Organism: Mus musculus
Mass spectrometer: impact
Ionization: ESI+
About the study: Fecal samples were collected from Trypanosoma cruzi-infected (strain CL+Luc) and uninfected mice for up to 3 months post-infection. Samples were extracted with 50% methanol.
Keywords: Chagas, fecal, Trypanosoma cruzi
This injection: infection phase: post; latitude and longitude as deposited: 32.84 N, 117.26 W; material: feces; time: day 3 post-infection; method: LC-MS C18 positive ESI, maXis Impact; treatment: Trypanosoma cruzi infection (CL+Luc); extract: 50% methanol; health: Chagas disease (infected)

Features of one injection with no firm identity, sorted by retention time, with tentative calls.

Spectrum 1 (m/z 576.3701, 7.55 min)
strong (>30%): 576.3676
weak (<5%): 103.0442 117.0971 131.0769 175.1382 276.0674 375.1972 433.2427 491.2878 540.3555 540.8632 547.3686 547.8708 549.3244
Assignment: Formula: undetermined. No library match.

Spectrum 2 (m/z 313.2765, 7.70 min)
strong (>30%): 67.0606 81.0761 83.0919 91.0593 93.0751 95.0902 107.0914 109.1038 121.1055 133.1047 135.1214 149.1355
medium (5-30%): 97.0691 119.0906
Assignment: Tentative composition C19H37O3+. This scan alone may not settle the call. Some main peaks are unassigned, so the spectrum may be mixed.

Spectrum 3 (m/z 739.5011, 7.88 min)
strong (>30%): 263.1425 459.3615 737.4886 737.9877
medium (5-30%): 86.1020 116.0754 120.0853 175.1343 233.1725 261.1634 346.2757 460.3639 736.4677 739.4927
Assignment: Tentative composition C42H67N4O7+. This scan alone may not settle the call.
